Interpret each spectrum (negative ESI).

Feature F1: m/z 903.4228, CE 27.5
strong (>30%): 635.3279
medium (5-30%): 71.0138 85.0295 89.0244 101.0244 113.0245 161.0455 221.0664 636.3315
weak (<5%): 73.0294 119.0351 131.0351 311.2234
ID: Ion formula probably C43H67O20-.

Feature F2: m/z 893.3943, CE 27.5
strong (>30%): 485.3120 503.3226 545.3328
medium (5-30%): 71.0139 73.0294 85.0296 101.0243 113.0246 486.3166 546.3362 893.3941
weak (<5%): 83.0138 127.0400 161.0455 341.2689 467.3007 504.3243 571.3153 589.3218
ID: By mass alone: 113.0246 C5H5O3-, 101.0243 C4H5O3-, 85.0296 C4H5O2-, 73.0294 C3H5O2-, 71.0139 C3H3O2-.

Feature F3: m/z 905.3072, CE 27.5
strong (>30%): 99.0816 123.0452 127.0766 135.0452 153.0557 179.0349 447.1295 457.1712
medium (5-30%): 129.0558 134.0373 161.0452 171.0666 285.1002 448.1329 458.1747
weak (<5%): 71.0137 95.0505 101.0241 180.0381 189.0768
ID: By mass alone: 153.0557 C8H9O3-, 129.0558 C6H9O3-, 127.0766 C7H11O2-, 123.0452 C7H7O2-, 99.0816 C6H11O-.

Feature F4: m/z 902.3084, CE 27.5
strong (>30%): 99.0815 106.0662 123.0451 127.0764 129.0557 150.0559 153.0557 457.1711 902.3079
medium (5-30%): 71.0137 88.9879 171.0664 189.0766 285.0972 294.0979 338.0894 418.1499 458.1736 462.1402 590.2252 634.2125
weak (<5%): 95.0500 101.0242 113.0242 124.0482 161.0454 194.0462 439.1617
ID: By mass alone: 129.0557 C6H9O3-, 127.0764 C7H11O2-, 123.0451 C7H7O2-, 106.0662 C7H8N-, 99.0815 C6H11O-, 71.0137 C3H3O2-.

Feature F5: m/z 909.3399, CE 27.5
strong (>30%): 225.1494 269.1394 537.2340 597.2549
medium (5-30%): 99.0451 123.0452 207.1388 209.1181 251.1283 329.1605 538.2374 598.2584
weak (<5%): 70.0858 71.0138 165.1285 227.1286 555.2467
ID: Ion formula probably C43H57O21-.

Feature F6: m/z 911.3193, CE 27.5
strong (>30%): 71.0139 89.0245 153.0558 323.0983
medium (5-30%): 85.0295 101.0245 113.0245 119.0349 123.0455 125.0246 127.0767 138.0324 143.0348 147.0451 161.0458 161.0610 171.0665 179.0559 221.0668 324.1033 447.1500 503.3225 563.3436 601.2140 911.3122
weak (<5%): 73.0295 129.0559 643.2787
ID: C42H55O22-; most likely C42H56O22 as [M-H]-. No structure assigned. (p = 0.97).
Annotated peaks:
- m/z 911.3122 C42H55O22- (precursor)
- m/z 643.2787 C34H43O12-
- m/z 601.2140 C27H37O15-
- m/z 221.0668 C8H13O7-
- m/z 179.0559 C6H11O6-
- m/z 171.0665 C8H11O4-
- m/z 161.0610 C10H9O2-
- m/z 161.0458 C6H9O5-
- m/z 153.0558 C8H9O3-
- m/z 147.0451 C9H7O2-
- m/z 143.0348 C6H7O4-
- m/z 129.0559 C6H9O3-
- m/z 127.0767 C7H11O2-
- m/z 125.0246 C6H5O3-
- m/z 123.0455 C7H7O2-
- m/z 119.0349 C4H7O4-
- m/z 113.0245 C5H5O3-
- m/z 101.0245 C4H5O3-
- m/z 89.0245 C3H5O3-
- m/z 85.0295 C4H5O2-
- m/z 73.0295 C3H5O2-
- m/z 71.0139 C3H3O2-

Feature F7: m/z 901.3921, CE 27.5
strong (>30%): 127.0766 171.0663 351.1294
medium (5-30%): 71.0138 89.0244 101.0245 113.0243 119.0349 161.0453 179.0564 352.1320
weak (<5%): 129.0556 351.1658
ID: By mass alone: 127.0766 C7H11O2-, 113.0243 C5H5O3-, 101.0245 C4H5O3-, 89.0244 C3H5O3-, 71.0138 C3H3O2-.

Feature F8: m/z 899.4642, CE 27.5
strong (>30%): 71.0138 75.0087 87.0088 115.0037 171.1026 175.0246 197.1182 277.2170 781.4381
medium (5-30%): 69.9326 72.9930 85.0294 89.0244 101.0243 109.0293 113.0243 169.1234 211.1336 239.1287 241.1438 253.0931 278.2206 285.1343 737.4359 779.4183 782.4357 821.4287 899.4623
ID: Ion formula probably C45H71O18-. (p = 0.59).
Annotated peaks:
- m/z 899.4623 C45H71O18- (precursor)
- m/z 782.4357 C37H66O17-•
- m/z 781.4381 C41H65O14-
- m/z 737.4359 C36H65O15-
- m/z 253.0931 C9H17O8-
- m/z 239.1287 C13H19O4-
- m/z 197.1182 C11H17O3-
- m/z 175.0246 C6H7O6-
- m/z 171.1026 C9H15O3-
- m/z 169.1234 C10H17O2-
- m/z 115.0037 C4H3O4-
- m/z 113.0243 C5H5O3-
- m/z 109.0293 C6H5O2-
- m/z 101.0243 C4H5O3-
- m/z 89.0244 C3H5O3-
- m/z 87.0088 C3H3O3-
- m/z 85.0294 C4H5O2-
- m/z 75.0087 C2H3O3-
- m/z 72.9930 C2HO3-
- m/z 71.0138 C3H3O2-

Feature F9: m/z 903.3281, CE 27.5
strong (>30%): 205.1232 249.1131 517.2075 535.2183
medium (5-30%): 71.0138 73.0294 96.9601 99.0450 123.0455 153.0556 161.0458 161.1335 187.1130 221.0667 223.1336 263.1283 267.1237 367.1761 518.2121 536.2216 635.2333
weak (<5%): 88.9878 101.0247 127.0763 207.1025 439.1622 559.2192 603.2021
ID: By mass alone: 123.0455 C7H7O2-, 99.0450 C5H7O2-, 73.0294 C3H5O2-, 71.0138 C3H3O2-.

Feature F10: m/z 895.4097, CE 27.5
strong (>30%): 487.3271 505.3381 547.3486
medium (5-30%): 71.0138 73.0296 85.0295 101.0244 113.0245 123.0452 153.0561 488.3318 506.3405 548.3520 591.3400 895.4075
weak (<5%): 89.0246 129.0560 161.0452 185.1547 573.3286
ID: By mass alone: 153.0561 C8H9O3-, 123.0452 C7H7O2-, 113.0245 C5H5O3-, 101.0244 C4H5O3-, 85.0295 C4H5O2-, 73.0296 C3H5O2-, 71.0138 C3H3O2-.

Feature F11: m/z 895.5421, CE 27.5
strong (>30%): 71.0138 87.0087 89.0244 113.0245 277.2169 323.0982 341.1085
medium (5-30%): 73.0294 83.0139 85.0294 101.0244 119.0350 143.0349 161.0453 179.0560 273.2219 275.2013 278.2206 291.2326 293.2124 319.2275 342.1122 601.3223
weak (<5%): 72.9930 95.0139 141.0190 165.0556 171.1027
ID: By mass alone: 113.0245 C5H5O3-, 101.0244 C4H5O3-, 89.0244 C3H5O3-, 87.0087 C3H3O3-, 85.0294 C4H5O2-, 83.0139 C4H3O2-, 73.0294 C3H5O2-, 71.0138 C3H3O2-.

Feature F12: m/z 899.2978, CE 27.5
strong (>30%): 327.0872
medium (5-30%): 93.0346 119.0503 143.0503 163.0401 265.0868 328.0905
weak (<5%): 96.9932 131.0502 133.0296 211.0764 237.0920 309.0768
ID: Ion formula probably C44H51O20-.

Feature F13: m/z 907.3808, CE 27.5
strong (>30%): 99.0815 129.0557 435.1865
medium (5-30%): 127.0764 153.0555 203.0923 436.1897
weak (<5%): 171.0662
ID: By mass alone: 129.0557 C6H9O3-, 127.0764 C7H11O2-, 99.0815 C6H11O-.

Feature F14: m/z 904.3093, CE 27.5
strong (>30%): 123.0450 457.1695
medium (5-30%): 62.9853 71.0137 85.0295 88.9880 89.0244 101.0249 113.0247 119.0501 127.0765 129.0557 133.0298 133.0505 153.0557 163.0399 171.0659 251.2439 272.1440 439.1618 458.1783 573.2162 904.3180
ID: By mass alone: 153.0557 C8H9O3-, 129.0557 C6H9O3-, 127.0765 C7H11O2-, 113.0247 C5H5O3-, 101.0249 C4H5O3-, 89.0244 C3H5O3-, 85.0295 C4H5O2-, 71.0137 C3H3O2-.

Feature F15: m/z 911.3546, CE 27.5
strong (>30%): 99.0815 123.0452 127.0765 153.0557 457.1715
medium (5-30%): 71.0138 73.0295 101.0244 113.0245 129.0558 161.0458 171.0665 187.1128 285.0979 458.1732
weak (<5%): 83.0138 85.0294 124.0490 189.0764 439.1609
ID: By mass alone: 161.0458 C6H9O5-, 129.0558 C6H9O3-, 127.0765 C7H11O2-, 123.0452 C7H7O2-, 113.0245 C5H5O3-, 101.0244 C4H5O3-, 99.0815 C6H11O-, 73.0295 C3H5O2-, 71.0138 C3H3O2-.

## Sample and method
Source given for the study: Bletilla striata
MS platform: Q Exactive
Study: Reference metabolome of Bletilla striata, several tissues, redundant spectra removed
